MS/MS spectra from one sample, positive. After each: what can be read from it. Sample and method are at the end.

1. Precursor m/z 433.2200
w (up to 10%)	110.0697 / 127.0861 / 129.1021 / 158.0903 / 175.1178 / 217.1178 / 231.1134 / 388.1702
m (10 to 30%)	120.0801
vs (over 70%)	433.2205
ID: Low-mass fragments fit 120.0801 C8H10N+. It comes off at 1.4 min.

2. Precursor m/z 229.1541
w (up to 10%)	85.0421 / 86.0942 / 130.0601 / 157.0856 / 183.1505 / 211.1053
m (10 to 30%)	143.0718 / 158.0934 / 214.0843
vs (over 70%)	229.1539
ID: Best ion formula, uncertain: C11H21N2O3+. A better scan would help confirm this. It comes off at 1.4 min.
Peak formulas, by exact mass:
- 229.1539: C11H21N2O3+ (precursor)
- 157.0856: C8H13O3+ loss of C3H8N2
- 86.0942: C5H12N+ loss of C6H9NO3

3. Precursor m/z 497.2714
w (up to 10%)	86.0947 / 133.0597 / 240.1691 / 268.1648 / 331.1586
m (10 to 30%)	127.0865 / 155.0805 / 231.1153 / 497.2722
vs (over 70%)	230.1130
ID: Tentatively CCC(C)C(NC(=O)C1CCCN1C(=O)CN)C(=O)N1CCCC1C(=O)NC(CC(N)=O)C(=O)O or a related isomer (C22H36N6O7, [M+H]+). Class: Polypeptides. It comes off at 1.5 min.
Peak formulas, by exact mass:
- 497.2722: C22H37N6O7+ (precursor)
- 268.1648: C13H22N3O3+
- 230.1130: C9H16N3O4+
- 155.0805: C7H11N2O2+
- 127.0865: C6H11N2O+
Possible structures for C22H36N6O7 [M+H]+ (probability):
- CCC(C)C(NC(=O)C1CCCN1C(=O)CN)C(=O)N1CCCC1C(=O)NC(CC(N)=O)C(=O)O: 0.30
- CC(C)CC(NC(=O)C1CCCN1C(=O)CN)C(=O)N1CCCC1C(=O)NC(CC(N)=O)C(=O)O (in silico): 0.10
- not listed: 0.60

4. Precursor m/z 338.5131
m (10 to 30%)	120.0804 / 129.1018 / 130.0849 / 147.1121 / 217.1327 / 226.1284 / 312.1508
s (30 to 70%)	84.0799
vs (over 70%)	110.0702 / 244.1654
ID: Low-mass fragments fit 120.0804 C8H10N+, 84.0799 C5H10N+. It comes off at 1.5 min.

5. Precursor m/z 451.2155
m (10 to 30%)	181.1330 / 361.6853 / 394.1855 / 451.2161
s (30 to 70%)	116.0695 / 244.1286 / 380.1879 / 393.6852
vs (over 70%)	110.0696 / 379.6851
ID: Low-mass fragments fit 116.0695 C5H10NO2+. It comes off at 1.5 min.

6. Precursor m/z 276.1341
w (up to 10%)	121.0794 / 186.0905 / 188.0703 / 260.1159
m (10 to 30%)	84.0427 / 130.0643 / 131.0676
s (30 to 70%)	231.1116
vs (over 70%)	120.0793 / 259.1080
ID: [M+H]+ of C14H17N3O3; probably Cyclo(S-Phe-S-Gln), NC(=O)CCC1NC(=O)C(Cc2ccccc2)NC1=O or a near isomer. It comes off at 1.6 min.
Peak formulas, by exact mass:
- 259.1080: C14H15N2O3+ loss of NH3
- 231.1116: C13H15N2O2+ loss of CH3NO
- 188.0703: C11H10NO2+ loss of C3H8N2O
- 186.0905: C12H12NO+ loss of C2H6N2O2
- 130.0643: C9H8N+ loss of C5H10N2O3
- 120.0793: C8H10N+ loss of C6H8N2O3
- 84.0427: C4H6NO+ loss of C10H12N2O2
Possible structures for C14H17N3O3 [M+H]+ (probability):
- Cyclo(S-Phe-S-Gln), NC(=O)CCC1NC(=O)C(Cc2ccccc2)NC1=O: 0.73
- not listed: 0.27

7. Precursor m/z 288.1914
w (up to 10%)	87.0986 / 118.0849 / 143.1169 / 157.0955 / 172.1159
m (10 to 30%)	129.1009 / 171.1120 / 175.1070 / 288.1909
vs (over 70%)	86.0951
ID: Tentatively Ile-Gly-Val, CCC(C)C(N)C(=O)NCC(=O)NC(C(=O)O)C(C)C or a related isomer (C13H25N3O4, [M+H]+). It comes off at 1.6 min.
Peak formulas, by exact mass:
- 288.1909: C13H26N3O4+ (precursor)
- 175.1070: C7H15N2O3+ loss of C6H11NO
- 171.1120: C8H15N2O2+ loss of C5H11NO2
- 157.0955: C7H13N2O2+ loss of C6H13NO2
- 143.1169: C7H15N2O+ loss of C6H11NO3
- 129.1009: C6H13N2O+ loss of C7H13NO3
- 118.0849: C5H12NO2+ loss of C8H14N2O2
- 86.0951: C5H12N+
Possible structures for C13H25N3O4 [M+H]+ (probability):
- Ile-Gly-Val, CCC(C)C(N)C(=O)NCC(=O)NC(C(=O)O)C(C)C: 0.56
- Leu-Gly-Val, CC(C)CC(N)C(=O)NCC(=O)NC(C(=O)O)C(C)C: 0.06
- not listed: 0.38

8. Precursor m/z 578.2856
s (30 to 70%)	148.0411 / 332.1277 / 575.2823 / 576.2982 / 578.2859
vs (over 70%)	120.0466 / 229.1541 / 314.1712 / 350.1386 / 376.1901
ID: C24H44N5O9S+; most likely C24H43N5O9S as [M+H]+. No structure assigned. It comes off at 1.6 min.
Peak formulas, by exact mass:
- 578.2859: C24H44N5O9S+ (precursor)
- 332.1277: C13H22N3O5S+
- 229.1541: C11H21N2O3+
- 148.0411: C5H10NO2S+
- 120.0466: C4H10NOS+
Possible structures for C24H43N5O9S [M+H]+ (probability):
- CC(C)CC(NC(=O)C1CCCN1C(=O)C(CCS(C)=O)NC(=O)C(NC(=O)C(N)C(C)O)C(C)O)C(=O)O (in silico): 0.07
- CCC(C)C(NC(=O)C1CCCN1C(=O)C(CCS(C)=O)NC(=O)C(NC(=O)C(N)C(C)O)C(C)O)C(=O)O (in silico): 0.03
- not listed: 0.90

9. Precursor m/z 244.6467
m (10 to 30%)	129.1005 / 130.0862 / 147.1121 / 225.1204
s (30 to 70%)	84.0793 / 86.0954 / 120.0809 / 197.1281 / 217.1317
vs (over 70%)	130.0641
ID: Unknown. It comes off at 1.6 min.

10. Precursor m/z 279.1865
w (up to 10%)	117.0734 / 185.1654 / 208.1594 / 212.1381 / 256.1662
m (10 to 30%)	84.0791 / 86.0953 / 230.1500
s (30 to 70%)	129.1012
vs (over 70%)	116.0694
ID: Low-mass fragments fit 116.0694 C5H10NO2+, 86.0953 C5H12N+, 84.0791 C5H10N+. It comes off at 1.7 min.

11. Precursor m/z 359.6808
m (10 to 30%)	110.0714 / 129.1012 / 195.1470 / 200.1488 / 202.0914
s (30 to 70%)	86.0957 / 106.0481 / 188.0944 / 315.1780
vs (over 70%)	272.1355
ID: Low-mass fragments fit 106.0481 C3H8NO3+, 86.0957 C5H12N+. It comes off at 1.7 min.

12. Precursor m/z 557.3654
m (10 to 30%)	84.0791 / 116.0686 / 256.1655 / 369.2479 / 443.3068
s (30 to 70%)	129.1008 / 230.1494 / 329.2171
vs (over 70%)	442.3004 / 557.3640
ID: Tentatively CCC(C)C(NC(=O)C(NC(=O)C(CCCCN)NC(=O)C(N)C(C)O)C(C)C)C(=O)N1CCCC1C(=O)O or a related isomer (C26H48N6O7, [M+H]+). It comes off at 1.7 min.
Peak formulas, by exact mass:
- 557.3640: C26H49N6O7+ (precursor)
- 442.3004: C21H40N5O5+ loss of C5H9NO2
- 329.2171: C15H29N4O4+
- 230.1494: C10H20N3O3+
- 129.1008: C6H13N2O+
- 84.0791: C5H10N+
Possible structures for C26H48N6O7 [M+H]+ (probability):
- CCC(C)C(NC(=O)C(NC(=O)C(CCCCN)NC(=O)C(N)C(C)O)C(C)C)C(=O)N1CCCC1C(=O)O: 0.16
- not listed: 0.84

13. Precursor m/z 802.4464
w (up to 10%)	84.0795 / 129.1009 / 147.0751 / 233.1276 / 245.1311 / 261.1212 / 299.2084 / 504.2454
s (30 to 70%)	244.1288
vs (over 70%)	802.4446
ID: Tentatively CC(NC(=O)C(N)CCCCN)C(=O)NC(C(=O)N1CCCC1C(=O)NC(Cc1ccc(O)cc1)C(=O)N1CCCC1C(=O)NC(CCC(N)=O)C(=O)O)C(C)C or a related isomer (C38H59N9O10, [M+H]+). It comes off at 1.7 min.
Peak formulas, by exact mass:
- 802.4446: C38H60N9O10+ (precursor)
- 233.1276: C13H17N2O2+
- 147.0751: C5H11N2O3+
- 129.1009: C6H13N2O+
- 84.0795: C5H10N+
Possible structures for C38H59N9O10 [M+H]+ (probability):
- CC(NC(=O)C(N)CCCCN)C(=O)NC(C(=O)N1CCCC1C(=O)NC(Cc1ccc(O)cc1)C(=O)N1CCCC1C(=O)NC(CCC(N)=O)C(=O)O)C(C)C: 0.56
- not listed: 0.44

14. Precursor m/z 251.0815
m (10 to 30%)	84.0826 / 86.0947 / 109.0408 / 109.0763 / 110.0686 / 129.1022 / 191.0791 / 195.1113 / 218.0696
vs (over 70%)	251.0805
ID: C10H16N2NaO2S+; most likely C10H16N2O2S as [M+Na]+. No structure assigned. Another ion of the same compound would help confirm this. It comes off at 1.8 min.
Peak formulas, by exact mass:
- 251.0805: C10H16N2NaO2S+ (precursor)
- 195.1113: C10H15N2O2+ loss of HNaS
- 191.0791: C8H12N2NaO2+ loss of C2H4S
- 129.1022: C6H13N2O+ loss of C4H3NaOS
- 109.0763: C6H9N2+ loss of C4H7NaO2S
- 109.0408: C2H9N2OS+ loss of C8H7NaO
- 86.0947: C5H12N+ loss of C5H4NNaO2S

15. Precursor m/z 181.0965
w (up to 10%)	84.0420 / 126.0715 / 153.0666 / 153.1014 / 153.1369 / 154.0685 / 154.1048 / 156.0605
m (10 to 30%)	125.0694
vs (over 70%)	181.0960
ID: Composition C9H13N2O2+; not identified further. A better scan would help confirm this. It comes off at 1.8 min.
Peak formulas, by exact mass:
- 181.0960: C9H13N2O2+ (precursor)
- 153.1014: C8H13N2O+ loss of CO
- 125.0694: C6H9N2O+ loss of C3H4O

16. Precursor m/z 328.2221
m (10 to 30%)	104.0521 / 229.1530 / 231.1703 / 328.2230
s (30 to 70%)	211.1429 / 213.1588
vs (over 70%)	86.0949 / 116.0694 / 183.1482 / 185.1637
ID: Tentatively Ile-Val-Pro, CCC(C)C(N)C(=O)NC(C(=O)N1CCCC1C(=O)O)C(C)C or a related isomer (C16H29N3O4, [M+H]+). It comes off at 1.9 min.
Peak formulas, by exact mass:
- 328.2230: C16H30N3O4+ (precursor)
- 231.1703: C11H23N2O3+ loss of C5H7NO
- 229.1530: C11H21N2O3+ loss of C5H9NO
- 213.1588: C11H21N2O2+ loss of C5H9NO2
- 211.1429: C11H19N2O2+ loss of C5H11NO2
- 185.1637: C10H21N2O+ loss of C6H9NO3
- 183.1482: C10H19N2O+ loss of C6H11NO3
- 116.0694: C5H10NO2+
- 86.0949: C5H12N+
Possible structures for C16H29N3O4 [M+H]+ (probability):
- Val-Leu-Pro, CC(C)CC(NC(=O)C(N)C(C)C)C(=O)N1CCCC1C(=O)O: 0.29
- Val-Ile-Pro, CCC(C)C(NC(=O)C(N)C(C)C)C(=O)N1CCCC1C(=O)O: 0.15
- Ile-Val-Pro, CCC(C)C(N)C(=O)NC(C(=O)N1CCCC1C(=O)O)C(C)C: 0.03
- Leu-Val-Pro, CC(C)CC(N)C(=O)NC(C(=O)N1CCCC1C(=O)O)C(C)C: 0.03
- not listed: 0.50

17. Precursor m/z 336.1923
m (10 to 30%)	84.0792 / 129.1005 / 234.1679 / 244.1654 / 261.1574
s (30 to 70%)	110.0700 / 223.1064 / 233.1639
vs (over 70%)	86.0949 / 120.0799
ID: Tentatively Leu-Phe-Gly, CC(C)CC(N)C(=O)NC(Cc1ccccc1)C(=O)NCC(=O)O or a related isomer (C17H25N3O4, [M+H]+). It comes off at 1.9 min.
Peak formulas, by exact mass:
- 261.1574: C15H21N2O2+ loss of C2H5NO2
- 233.1639: C14H21N2O+ loss of C3H5NO3
- 223.1064: C11H15N2O3+ loss of C6H11NO
- 129.1005: C6H13N2O+
- 120.0799: C8H10N+
- 110.0700: C5H8N3+
- 86.0949: C5H12N+
- 84.0792: C5H10N+
Possible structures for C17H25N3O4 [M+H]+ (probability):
- Leu-Phe-Gly, CC(C)CC(N)C(=O)NC(Cc1ccccc1)C(=O)NCC(=O)O: 0.38
- Ile-Phe-Gly, CCC(C)C(N)C(=O)NC(Cc1ccccc1)C(=O)NCC(=O)O: 0.07
- not listed: 0.55

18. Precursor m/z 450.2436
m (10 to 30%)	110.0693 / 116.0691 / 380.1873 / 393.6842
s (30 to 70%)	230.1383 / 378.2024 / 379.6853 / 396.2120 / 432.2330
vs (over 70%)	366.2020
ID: Best ion formula, uncertain: C19H36N3O9+. It comes off at 1.9 min.
Peak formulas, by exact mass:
- 432.2330: C19H34N3O8+ loss of H2O
- 396.2120: C19H30N3O6+ loss of 3 H2O
- 380.1873: C16H30NO9+ loss of C3H6N2
- 378.2024: C19H28N3O5+ loss of H8O4
- 366.2020: C18H28N3O5+ loss of CH8O4
- 230.1383: C11H20NO4+
- 116.0691: C5H10NO2+
- 110.0693: C5H8N3+
Possible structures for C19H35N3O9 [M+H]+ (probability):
- CC(C)CC(NCC(=O)C(O)C(O)C(O)CO)C(=O)NCC(=O)NC(C(=O)O)C(C)C (in silico): 0.06
- CCC(C)C(NCC(=O)C(O)C(O)C(O)CO)C(=O)NCC(=O)NC(C(=O)O)C(C)C (in silico): 0.04
- not listed: 0.90

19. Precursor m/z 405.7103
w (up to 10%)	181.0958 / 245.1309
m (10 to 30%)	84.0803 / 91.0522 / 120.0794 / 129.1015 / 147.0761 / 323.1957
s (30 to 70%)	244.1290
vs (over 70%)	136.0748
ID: Low-mass fragments fit 84.0803 C5H10N+. It comes off at 1.9 min.

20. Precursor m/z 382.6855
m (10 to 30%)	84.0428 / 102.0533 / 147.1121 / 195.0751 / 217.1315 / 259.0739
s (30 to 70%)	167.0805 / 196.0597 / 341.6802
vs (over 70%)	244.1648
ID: Low-mass fragments fit 102.0533 C4H8NO2+. It comes off at 1.9 min.

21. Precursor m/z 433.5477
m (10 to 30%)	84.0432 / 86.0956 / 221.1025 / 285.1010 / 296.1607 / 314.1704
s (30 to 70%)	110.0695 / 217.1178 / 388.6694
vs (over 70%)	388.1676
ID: Low-mass fragments fit 86.0956 C5H12N+. It comes off at 2.0 min.

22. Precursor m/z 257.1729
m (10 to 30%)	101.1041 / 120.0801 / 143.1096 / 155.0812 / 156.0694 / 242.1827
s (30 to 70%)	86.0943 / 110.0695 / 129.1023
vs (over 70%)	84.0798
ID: Low-mass fragments fit 86.0943 C5H12N+, 84.0798 C5H10N+. It comes off at 2.0 min.

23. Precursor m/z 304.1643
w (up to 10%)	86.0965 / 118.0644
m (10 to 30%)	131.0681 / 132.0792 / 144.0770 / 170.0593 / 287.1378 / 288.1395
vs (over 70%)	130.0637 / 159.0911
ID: Tentatively tryptophylvaline, CC(C)C(NC(=O)C(N)Cc1c[nH]c2ccccc12)C(=O)O or a related isomer (C16H21N3O3, [M+H]+). Class: Carboxylic acids and derivatives. It comes off at 2.0 min.
Peak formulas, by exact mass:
- 287.1378: C16H19N2O3+ loss of NH3
- 170.0593: C11H8NO+ loss of C5H14N2O2
- 159.0911: C10H11N2+ loss of C6H11NO3
- 132.0792: C9H10N+ loss of C7H12N2O3
- 130.0637: C9H8N+ loss of C7H14N2O3
- 118.0644: C8H8N+ loss of C8H14N2O3
- 86.0965: C5H12N+
Possible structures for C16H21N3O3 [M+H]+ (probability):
- tryptophylvaline, CC(C)C(NC(=O)C(N)Cc1c[nH]c2ccccc12)C(=O)O: 0.52
- Val-trp, CC(C)C(N)C(=O)NC(Cc1c[nH]c2ccccc12)C(=O)O: 0.11
- not listed: 0.37

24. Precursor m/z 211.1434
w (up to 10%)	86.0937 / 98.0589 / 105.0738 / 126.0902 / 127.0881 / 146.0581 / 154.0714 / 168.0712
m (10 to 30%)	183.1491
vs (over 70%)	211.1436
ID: Composition C11H19N2O2+; not identified further. A better scan would help confirm this. It comes off at 2.0 min.

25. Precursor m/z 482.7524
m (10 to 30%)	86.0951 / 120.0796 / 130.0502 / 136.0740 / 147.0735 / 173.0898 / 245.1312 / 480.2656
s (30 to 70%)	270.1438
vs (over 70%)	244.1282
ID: Low-mass fragments fit 86.0951 C5H12N+. It comes off at 2.0 min.

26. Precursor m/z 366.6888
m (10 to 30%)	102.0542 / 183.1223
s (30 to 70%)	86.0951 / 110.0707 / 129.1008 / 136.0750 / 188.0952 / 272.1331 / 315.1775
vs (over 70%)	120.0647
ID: Low-mass fragments fit 120.0647 C4H10NO3+, 102.0542 C4H8NO2+, 86.0951 C5H12N+. It comes off at 2.1 min.

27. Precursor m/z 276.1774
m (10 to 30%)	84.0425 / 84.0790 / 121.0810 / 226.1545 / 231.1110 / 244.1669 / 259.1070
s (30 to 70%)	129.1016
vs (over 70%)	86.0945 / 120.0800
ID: Low-mass fragments fit 86.0945 C5H12N+, 84.0790 C5H10N+. It comes off at 2.1 min.

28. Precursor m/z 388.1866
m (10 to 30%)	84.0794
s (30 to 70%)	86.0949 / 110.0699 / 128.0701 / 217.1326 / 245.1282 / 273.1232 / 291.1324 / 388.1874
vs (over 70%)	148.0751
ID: Best ion formula, uncertain: C18H27N3NaO5+. Another ion of the same compound would help confirm this. It comes off at 2.1 min.
Peak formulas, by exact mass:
- 273.1232: C15H17N2O3+ loss of C3H10NNaO2
- 217.1326: C13H17N2O+ loss of C5H10NNaO4
- 148.0751: C9H10NO+
- 128.0701: C6H10NO2+
- 110.0699: C5H8N3+
- 86.0949: C5H12N+
- 84.0794: C5H10N+

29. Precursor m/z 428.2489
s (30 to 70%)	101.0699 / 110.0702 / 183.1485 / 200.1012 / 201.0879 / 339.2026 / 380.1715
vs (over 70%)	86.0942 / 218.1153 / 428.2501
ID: C19H34N5O6+; most likely C19H33N5O6 as [M+H]+. No structure assigned. A better scan would help confirm this. It comes off at 2.1 min.
Peak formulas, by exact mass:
- 428.2501: C19H34N5O6+ (precursor)
- 339.2026: C16H27N4O4+ loss of C3H7NO2
- 218.1153: C13H16NO2+
- 200.1012: C8H14N3O3+
- 183.1485: C10H19N2O+
- 110.0702: C5H8N3+
- 101.0699: C4H9N2O+
- 86.0942: C5H12N+
Possible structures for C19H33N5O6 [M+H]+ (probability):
- CCC(C)C(NC(=O)C(C)N)C(=O)N1CCCC1C(=O)NC(CCC(N)=O)C(=O)O (in silico): 0.07
- CC(C)CC(NC(=O)C(C)N)C(=O)N1CCCC1C(=O)NC(CCC(N)=O)C(=O)O (in silico): 0.05
- not listed: 0.88

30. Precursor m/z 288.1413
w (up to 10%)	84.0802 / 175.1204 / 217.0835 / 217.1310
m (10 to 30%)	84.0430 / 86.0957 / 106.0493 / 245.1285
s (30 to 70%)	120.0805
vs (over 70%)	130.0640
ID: Tentative formulas, best first: C13H22NO6+ (81% of fragment height); C11H23NNaO6+ (84% of fragment height). If right, neutral C13H21NO6, [M+H]+. Assuming C13H22NO6+: peaks explained: 217.0835 C13H13O3+, 130.0640 C9H8N+, 120.0805 C8H10N+, 106.0493 C3H8NO3+, 86.0957 C5H12N+, 84.0802 C5H10N+, 84.0430 C4H6NO+. It comes off at 2.1 min.

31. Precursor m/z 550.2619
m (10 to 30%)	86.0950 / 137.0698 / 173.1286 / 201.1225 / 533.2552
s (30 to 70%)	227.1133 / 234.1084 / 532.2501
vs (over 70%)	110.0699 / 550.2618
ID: Precursor loses H2O to 532.2501. Low-mass fragments fit 86.0950 C5H12N+. Tentative formulas, best first: C23H40N3O12+ (93% of fragment height). It comes off at 2.1 min.

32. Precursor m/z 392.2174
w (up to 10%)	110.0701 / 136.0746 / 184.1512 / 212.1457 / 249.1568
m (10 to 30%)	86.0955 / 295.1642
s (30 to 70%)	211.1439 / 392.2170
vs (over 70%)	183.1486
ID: Tentatively Pro-Leu-Tyr, CC(C)CC(NC(=O)C1CCCN1)C(=O)NC(Cc1ccc(O)cc1)C(=O)O or a related isomer (C20H29N3O5, [M+H]+). It comes off at 2.1 min.
Peak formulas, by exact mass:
- 392.2170: C20H30N3O5+ (precursor)
- 295.1642: C15H23N2O4+ loss of C5H7NO
- 211.1439: C11H19N2O2+ loss of C9H11NO3
- 183.1486: C10H19N2O+
- 136.0746: C8H10NO+
- 110.0701: C5H8N3+
- 86.0955: C5H12N+
Possible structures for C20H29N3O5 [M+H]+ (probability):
- Pro-Leu-Tyr, CC(C)CC(NC(=O)C1CCCN1)C(=O)NC(Cc1ccc(O)cc1)C(=O)O: 0.14
- Pro-Ile-Tyr, CCC(C)C(NC(=O)C1CCCN1)C(=O)NC(Cc1ccc(O)cc1)C(=O)O: 0.07
- not listed: 0.79

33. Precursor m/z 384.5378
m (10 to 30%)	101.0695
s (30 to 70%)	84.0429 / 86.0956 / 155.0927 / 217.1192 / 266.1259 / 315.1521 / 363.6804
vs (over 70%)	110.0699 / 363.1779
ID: Low-mass fragments fit 101.0695 C4H9N2O+, 86.0956 C5H12N+. It comes off at 2.1 min.

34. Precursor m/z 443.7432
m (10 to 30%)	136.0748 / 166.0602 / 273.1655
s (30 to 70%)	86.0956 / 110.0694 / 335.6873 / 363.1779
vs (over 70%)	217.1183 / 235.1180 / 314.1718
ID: Low-mass fragments fit 86.0956 C5H12N+. It comes off at 2.2 min.

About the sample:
Species: Staphylococcus epidermidis
Instrument: maXis 4G
Medium: tryptic soy broth
Material: culture supernatant
Extract: solid-phase extraction, methanol eluate
Title: AMG Bloom Attack
